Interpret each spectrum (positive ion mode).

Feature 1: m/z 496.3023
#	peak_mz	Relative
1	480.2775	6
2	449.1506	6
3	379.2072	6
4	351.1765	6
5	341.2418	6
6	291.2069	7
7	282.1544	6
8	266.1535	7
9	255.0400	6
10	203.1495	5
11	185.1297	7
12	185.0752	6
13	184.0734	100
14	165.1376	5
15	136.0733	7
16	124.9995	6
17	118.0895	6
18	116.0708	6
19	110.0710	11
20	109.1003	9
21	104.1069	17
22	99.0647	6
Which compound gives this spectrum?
Tentatively the lipid PC 15:0 (C23H46NO8P, [M+H]+). Retention time: 241 s.
Fragment ions: 104.1069 C5H14NO+ | 109.1003 C8H13+ | 116.0708 C5H10NO2+ | 124.9995 C2H6O4P+ | 184.0734 C5H15NO4P+ | 255.0400 C11H12O5P+ | 266.1535 C18H20NO+ | 291.2069 C15H32O3P+

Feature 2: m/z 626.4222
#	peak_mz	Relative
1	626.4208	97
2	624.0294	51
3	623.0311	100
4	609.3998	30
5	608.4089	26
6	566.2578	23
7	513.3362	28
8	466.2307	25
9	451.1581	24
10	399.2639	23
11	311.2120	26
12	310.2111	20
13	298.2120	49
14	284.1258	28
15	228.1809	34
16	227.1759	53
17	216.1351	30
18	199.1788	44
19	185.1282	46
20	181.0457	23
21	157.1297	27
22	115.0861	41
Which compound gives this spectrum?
Precursor loses H2O to 608.4089. Low-mass fragments fit 115.0861 C5H11N2O+. Retention time: 254 s.

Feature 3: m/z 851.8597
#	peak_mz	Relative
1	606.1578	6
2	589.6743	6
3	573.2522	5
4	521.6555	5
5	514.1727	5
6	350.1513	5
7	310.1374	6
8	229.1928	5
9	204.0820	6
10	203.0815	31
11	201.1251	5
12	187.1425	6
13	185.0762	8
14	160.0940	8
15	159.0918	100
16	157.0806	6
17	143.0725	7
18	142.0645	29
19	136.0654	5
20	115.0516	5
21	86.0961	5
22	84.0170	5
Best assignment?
Low-mass fragments fit 159.0918 C10H11N2+, 142.0645 C10H8N+. Retention time: 259 s.

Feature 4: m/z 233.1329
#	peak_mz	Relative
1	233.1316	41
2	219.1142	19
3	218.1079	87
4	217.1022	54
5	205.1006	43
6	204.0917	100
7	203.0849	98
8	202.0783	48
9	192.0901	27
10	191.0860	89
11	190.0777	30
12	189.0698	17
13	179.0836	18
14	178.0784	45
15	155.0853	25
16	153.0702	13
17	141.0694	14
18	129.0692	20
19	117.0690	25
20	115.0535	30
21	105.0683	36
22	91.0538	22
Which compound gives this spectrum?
Composition C18H17+; not identified further. Likely class: Dibenzocycloheptenes. Retention time: 273 s.
Fragment ions: 91.0538 C7H7+ | 115.0535 C9H7+ | 117.0690 C9H9+ | 129.0692 C10H9+ | 141.0694 C11H9+ loss of C7H8 | 153.0702 C12H9+ loss of C6H8 | 155.0853 C12H11+ loss of C6H6 | 189.0698 C15H9+ loss of C3H8 | 190.0777 C15H10+• | 191.0860 C15H11+ loss of C3H6 | 203.0849 C16H11+ loss of C2H6 | 205.1006 C16H13+ loss of C2H4 | 218.1079 C17H14+• | 233.1316 C18H17+ (precursor)

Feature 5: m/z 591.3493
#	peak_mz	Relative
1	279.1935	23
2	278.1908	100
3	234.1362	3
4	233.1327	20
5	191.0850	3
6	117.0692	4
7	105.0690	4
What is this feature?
Candidate ion formulas, none certain: C28H51N2O11+ (97% of fragment height). Retention time: 273 s.

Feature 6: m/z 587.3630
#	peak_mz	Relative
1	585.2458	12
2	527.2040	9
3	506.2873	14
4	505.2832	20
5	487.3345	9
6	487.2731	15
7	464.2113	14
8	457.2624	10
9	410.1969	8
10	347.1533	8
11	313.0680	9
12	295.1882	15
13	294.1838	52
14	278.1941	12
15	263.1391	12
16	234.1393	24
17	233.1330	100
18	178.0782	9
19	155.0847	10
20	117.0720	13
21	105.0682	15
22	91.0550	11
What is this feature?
[2M+H]+ of C20H23NO; best candidate, uncertain: Amitriptylinoxide, C[N+](C)([O-])CCC=C1c2ccccc2CCc2ccccc21. Likely class: Dibenzocycloheptenes. This ion alone may not settle the call. Retention time: 286 s.
Fragment ions: 91.0550 C7H7+ | 155.0847 C12H11+ | 233.1330 C18H17+ | 294.1838 C20H24NO+ | 347.1533 C25H19N2+ | 457.2624 C33H33N2+ | 487.2731 C34H35N2O+ | 487.3345 C37H43+ | 505.2832 C34H37N2O2+ loss of C6H10

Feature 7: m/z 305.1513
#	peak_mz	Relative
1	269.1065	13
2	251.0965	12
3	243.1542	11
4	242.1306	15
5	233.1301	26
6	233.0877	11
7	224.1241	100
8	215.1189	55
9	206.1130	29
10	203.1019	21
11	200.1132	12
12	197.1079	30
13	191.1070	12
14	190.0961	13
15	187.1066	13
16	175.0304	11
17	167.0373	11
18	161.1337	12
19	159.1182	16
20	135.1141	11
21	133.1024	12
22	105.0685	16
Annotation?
Unassigned. Retention time: 289 s.

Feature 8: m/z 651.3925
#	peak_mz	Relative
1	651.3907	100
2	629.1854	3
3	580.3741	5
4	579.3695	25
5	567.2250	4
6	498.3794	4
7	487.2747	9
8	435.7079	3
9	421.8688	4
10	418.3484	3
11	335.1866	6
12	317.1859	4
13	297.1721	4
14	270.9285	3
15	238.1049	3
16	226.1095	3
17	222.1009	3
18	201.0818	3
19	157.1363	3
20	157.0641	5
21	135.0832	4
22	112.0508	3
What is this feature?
No annotation. Retention time: 308 s.

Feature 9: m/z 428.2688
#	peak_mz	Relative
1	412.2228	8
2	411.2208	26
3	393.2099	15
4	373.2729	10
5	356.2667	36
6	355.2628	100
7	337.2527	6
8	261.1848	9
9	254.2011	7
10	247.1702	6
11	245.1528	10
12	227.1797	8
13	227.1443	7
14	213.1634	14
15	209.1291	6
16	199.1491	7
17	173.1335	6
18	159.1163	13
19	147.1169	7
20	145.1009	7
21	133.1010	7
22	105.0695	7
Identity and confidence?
Low-mass fragments fit 159.1163 C12H15+, 147.1169 C11H15+, 145.1009 C11H13+, 133.1010 C10H13+, 105.0695 C8H9+. Retention time: 316 s.

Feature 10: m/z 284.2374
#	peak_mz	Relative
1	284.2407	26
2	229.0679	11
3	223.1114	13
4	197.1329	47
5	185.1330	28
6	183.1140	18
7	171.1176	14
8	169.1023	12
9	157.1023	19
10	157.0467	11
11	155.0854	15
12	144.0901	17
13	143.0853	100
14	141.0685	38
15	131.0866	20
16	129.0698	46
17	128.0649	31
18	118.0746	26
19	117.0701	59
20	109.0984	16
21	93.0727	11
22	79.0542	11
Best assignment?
Composition C20H30N+; not identified further. A better scan would help confirm this. Retention time: 320 s.
Fragment ions: 79.0542 C6H7+ | 117.0701 C9H9+ | 129.0698 C10H9+ | 143.0853 C11H11+ | 155.0854 C12H11+ | 185.1330 C14H17+ loss of C6H13N | 197.1329 C15H17+ loss of C5H13N

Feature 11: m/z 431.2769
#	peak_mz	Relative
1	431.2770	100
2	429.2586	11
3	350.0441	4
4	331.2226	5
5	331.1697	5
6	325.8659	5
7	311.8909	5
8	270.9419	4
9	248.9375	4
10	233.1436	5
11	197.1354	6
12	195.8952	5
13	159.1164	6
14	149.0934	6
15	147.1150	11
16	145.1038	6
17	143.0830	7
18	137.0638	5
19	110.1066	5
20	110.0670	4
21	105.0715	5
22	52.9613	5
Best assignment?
Tentative composition C24H40NaO5+. Retention time: 322 s.

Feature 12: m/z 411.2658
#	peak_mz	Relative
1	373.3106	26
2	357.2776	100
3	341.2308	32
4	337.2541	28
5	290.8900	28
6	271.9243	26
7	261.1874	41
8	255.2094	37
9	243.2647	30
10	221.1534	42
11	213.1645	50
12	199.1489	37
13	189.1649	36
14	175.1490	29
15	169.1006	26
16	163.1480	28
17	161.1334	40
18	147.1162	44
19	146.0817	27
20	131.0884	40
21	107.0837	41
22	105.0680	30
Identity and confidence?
Low-mass fragments fit 169.1006 C13H13+, 163.1480 C12H19+, 147.1162 C11H15+, 146.0817 C6H12NO3+. Retention time: 366 s.

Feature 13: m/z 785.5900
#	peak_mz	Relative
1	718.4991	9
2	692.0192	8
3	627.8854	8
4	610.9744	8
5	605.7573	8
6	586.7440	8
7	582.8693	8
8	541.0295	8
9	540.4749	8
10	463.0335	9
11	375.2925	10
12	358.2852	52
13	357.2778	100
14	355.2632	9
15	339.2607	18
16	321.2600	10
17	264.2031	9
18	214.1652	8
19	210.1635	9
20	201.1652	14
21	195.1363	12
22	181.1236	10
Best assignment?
Tentative composition C48H81O8+. Retention time: 368 s.
Fragment ions: 355.2632 C24H35O2+ | 357.2778 C24H37O2+ | 358.2852 C24H38O2+•

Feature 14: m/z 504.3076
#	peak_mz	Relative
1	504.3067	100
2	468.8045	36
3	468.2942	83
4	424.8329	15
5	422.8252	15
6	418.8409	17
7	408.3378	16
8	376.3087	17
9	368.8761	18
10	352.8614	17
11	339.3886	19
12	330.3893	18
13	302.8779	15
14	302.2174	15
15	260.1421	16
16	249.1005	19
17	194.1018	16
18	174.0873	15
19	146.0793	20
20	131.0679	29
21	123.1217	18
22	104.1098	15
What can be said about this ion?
No annotation. Retention time: 388 s.

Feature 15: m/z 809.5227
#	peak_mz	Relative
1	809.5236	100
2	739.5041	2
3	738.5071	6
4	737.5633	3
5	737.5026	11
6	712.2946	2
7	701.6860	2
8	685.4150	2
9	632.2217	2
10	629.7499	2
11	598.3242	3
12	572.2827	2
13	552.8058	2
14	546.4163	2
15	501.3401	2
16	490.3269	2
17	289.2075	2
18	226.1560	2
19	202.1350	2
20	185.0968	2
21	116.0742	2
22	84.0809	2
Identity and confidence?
Low-mass fragments fit 84.0809 C5H10N+. Retention time: 389 s.

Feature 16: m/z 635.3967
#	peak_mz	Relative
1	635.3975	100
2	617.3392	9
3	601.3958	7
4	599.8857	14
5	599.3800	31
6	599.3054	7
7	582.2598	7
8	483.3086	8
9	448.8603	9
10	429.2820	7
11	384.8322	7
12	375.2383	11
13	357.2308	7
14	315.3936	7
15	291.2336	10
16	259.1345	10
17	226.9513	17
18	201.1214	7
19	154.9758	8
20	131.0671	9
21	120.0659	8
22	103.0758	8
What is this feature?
Low-mass fragments fit 120.0659 C4H10NO3+, 103.0758 C5H11O2+. Retention time: 428 s.

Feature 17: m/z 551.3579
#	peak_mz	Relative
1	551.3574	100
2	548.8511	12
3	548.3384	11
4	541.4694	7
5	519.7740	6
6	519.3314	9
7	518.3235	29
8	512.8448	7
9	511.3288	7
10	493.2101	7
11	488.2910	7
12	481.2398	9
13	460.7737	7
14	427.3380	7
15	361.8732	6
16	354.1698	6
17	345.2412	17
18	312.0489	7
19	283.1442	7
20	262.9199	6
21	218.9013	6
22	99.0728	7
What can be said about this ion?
Precursor loses CH4O to 519.3314. Retention time: 432 s.

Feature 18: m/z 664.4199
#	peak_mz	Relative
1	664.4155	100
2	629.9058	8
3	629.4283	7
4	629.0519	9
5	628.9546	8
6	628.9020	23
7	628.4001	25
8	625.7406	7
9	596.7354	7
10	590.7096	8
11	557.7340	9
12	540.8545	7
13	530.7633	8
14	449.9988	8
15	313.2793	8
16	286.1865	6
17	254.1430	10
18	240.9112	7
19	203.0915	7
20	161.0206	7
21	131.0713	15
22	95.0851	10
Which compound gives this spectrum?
Precursor loses 2 H2O to 628.4001. Low-mass fragments fit 95.0851 C7H11+. Retention time: 442 s.

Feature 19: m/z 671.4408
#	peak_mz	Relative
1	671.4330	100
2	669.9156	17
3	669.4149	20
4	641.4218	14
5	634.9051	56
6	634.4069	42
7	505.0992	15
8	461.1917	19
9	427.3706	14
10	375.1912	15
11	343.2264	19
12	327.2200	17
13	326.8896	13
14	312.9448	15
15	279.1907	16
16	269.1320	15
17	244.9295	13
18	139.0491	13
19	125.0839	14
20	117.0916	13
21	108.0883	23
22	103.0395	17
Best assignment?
Low-mass fragments fit 139.0491 C6H7N2O2+, 117.0916 C6H13O2+, 103.0395 C4H7O3+. Retention time: 480 s.

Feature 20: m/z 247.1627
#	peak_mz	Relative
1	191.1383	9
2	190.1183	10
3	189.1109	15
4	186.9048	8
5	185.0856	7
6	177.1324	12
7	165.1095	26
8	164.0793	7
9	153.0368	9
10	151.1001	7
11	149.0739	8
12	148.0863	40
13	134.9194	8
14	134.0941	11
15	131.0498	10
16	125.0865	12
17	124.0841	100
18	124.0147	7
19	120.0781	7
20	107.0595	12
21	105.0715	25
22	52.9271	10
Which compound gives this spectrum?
Possibly a dimer of the ion at 124.0841. Retention time: 563 s.

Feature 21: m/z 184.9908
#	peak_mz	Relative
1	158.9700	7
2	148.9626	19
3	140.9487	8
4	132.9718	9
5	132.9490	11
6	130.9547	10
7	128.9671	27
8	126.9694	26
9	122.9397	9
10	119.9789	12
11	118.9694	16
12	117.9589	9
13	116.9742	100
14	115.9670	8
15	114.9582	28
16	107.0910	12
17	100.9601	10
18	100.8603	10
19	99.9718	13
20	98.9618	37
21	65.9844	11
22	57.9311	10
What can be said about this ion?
Likely inorganic or metal-containing ion. Retention time: 725 s.

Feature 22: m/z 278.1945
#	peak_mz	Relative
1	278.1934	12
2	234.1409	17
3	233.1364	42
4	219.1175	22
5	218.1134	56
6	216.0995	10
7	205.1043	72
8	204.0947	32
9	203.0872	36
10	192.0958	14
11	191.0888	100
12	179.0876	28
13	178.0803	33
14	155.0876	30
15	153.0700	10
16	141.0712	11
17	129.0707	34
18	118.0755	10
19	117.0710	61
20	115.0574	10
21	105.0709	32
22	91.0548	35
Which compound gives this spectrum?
Precursor loses C2H7N to 233.1364. Low-mass fragments fit 91.0548 C7H7+. Retention time: 726 s.

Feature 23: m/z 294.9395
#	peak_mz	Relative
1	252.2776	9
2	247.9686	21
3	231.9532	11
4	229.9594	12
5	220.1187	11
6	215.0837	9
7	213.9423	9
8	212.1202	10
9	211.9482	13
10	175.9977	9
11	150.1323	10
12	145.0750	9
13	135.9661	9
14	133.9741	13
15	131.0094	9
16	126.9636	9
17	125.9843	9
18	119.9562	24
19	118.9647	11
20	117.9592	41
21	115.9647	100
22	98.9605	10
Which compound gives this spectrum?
Likely inorganic or metal-containing ion. Retention time: 774 s.

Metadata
Sample origin: Mus musculus
Mass spectrometer: maXis
Run details: treatment: drinking water only (control); treatment stage: Pre-treatment; time: d1 before treatment; method: C18 reverse phase, positive ESI LC-MS/MS; material: feces
Accession: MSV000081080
